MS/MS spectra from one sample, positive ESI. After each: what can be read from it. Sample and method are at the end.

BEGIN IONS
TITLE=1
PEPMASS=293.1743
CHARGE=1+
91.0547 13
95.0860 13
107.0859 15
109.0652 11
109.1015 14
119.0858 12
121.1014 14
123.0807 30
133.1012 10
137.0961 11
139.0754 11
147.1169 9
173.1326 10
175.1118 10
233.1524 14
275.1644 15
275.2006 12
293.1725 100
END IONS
Mass differences fit H2O to 275.1644, C6H10O4 to 147.1169. Candidate ion formulas, none certain: C17H25O4+ 0.89. Top candidate: [M+H]+ of C17H24O4. Under C17H25O4+: fragment formulas: 275.1644 C17H23O3+, 175.1118 C12H15O+, 173.1326 C13H17+, 147.1169 C11H15+, 139.0754 C8H11O2+, 119.0858 C9H11+, 109.1015 C8H13+, 109.0652 C7H9O+, 107.0859 C8H11+, 95.0860 C7H11+, 91.0547 C7H7+. Eluted at 8.5 min.

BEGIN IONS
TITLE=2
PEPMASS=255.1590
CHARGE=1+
95.0860 31 C7H11+
97.0653 17 C6H9O+
99.0445 19 C5H7O2+
107.0859 17 C8H11+
109.1015 36 C8H13+
119.0858 14 C9H11+
121.1014 26
123.0807 32
135.1170 13 C10H15+
137.0962 31
139.0754 19 C8H11O2+
149.1326 19 C11H17+
151.1482 12 C11H19+
159.1169 20 C12H15+ (C2H8O4 lost)
177.1275 17 C12H17O+ (C2H6O3 lost)
195.1380 100 C12H19O2+ (C2H4O2 lost)
237.1848 11
255.1575 30 precursor
END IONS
Likely formula C14H22O4 ([M+H]+, ion C14H23O4+). Estimated probability 0.83. Eluted at 8.5 min.

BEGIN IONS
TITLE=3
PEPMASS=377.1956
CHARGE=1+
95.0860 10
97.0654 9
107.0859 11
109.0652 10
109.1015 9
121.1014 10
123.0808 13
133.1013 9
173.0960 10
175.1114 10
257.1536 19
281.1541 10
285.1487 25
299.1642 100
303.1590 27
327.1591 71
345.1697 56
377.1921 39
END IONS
Likely formula C21H28O6 ([M+H]+, ion C21H29O6+). Eluted at 8.6 min.

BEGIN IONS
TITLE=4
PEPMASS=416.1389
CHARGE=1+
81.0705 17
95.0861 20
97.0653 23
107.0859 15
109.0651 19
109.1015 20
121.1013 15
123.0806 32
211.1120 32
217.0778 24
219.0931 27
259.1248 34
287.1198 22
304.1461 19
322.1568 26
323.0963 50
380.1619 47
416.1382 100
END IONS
Low-mass fragments fit 109.1015 C8H13+, 109.0651 C7H9O+, 107.0859 C8H11+, 97.0653 C6H9O+, 95.0861 C7H11+, 81.0705 C6H9+. Eluted at 8.6 min.

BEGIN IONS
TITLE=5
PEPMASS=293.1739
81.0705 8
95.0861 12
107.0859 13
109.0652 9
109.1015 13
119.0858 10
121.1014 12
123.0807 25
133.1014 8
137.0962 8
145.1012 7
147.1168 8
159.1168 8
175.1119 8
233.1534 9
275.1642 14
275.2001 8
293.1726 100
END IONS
Mass differences fit H2O to 275.1642, C2H4O2 to 233.1534, C6H10O4 to 147.1168. Low-mass fragments fit 119.0858 C9H11+, 109.1015 C8H13+, 109.0652 C7H9O+, 107.0859 C8H11+, 95.0861 C7H11+, 81.0705 C6H9+. Eluted at 8.6 min.

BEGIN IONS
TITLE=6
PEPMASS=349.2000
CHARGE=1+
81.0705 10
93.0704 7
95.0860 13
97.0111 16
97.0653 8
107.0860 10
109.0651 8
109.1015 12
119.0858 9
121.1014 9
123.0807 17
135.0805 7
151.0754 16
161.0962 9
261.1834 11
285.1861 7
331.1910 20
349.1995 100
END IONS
Mass differences fit H2O to 331.1910, CH2O2 + H2O to 285.1861. Low-mass fragments fit 119.0858 C9H11+, 109.1015 C8H13+, 109.0651 C7H9O+, 107.0860 C8H11+, 97.0653 C6H9O+, 95.0860 C7H11+, 93.0704 C7H9+, 81.0705 C6H9+. Eluted at 8.6 min.

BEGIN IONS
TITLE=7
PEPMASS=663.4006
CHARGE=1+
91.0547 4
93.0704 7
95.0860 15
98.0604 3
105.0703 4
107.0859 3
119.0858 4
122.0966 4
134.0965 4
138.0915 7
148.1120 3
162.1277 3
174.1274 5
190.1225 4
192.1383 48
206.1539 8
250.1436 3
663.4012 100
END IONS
Low-mass fragments fit 138.0915 C8H12NO+, 134.0965 C9H12N+, 122.0966 C8H12N+, 119.0858 C9H11+, 107.0859 C8H11+, 105.0703 C8H9+, 98.0604 C5H8NO+, 95.0860 C7H11+, 93.0704 C7H9+, 91.0547 C7H7+. Eluted at 8.6 min.

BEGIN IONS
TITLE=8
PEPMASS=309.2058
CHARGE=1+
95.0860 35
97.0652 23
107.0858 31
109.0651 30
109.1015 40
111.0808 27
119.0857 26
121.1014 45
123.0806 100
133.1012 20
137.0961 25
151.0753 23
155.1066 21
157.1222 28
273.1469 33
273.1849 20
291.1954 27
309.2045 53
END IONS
Mass differences fit H2O to 291.1954, 2 H2O to 273.1849. Candidate ion formulas, none certain: C18H29O4+ 0.81. Under C18H29O4+: main product ions: 157.1222 C9H17O2+, 155.1066 C9H15O2+, 151.0753 C9H11O2+, 119.0857 C9H11+, 111.0808 C7H11O+, 109.1015 C8H13+, 109.0651 C7H9O+, 107.0858 C8H11+, 97.0652 C6H9O+, 95.0860 C7H11+. Eluted at 8.7 min.

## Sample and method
Source given for the study: environmental samples
Instrument: Q Exactive
Extract: PPL solid-phase extraction
Material: seawater dissolved organic matter
Method: positive mode
Study: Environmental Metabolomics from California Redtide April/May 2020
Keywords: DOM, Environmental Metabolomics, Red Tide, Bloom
